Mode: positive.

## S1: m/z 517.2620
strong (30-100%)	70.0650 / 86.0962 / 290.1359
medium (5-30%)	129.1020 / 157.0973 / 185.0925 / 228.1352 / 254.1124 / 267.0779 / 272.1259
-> Best ion formula, uncertain: C21H37N6O9+. This ion alone may not settle the call. It comes off at 1.4 min.
Assigned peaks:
70.0650: C4H8N+
86.0962: C5H12N+
129.1020: C6H13N2O+
157.0973: C7H13N2O2+
185.0925: C8H13N2O3+

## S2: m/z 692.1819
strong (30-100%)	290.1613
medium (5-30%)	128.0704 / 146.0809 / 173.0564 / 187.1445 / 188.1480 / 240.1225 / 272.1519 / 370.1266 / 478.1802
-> By mass alone: 146.0809 C6H12NO3+, 128.0704 C6H10NO2+. It comes off at 1.4 min.

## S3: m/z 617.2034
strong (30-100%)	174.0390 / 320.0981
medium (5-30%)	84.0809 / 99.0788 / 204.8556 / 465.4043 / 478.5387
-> Ranked ion formulas (unconfirmed): C22H37N2O18+, score 0.19. By mass alone: 84.0809 C5H10N+. It comes off at 1.4 min.

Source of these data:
Organism: Burkholderia
Acquired on: Orbitrap ID-X
Preparation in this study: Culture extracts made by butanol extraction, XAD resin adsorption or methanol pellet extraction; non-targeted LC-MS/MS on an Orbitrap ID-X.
Medium: M20
Extract: XAD resin
Method: Orbitrap ID-X LC-MS/MS
Title: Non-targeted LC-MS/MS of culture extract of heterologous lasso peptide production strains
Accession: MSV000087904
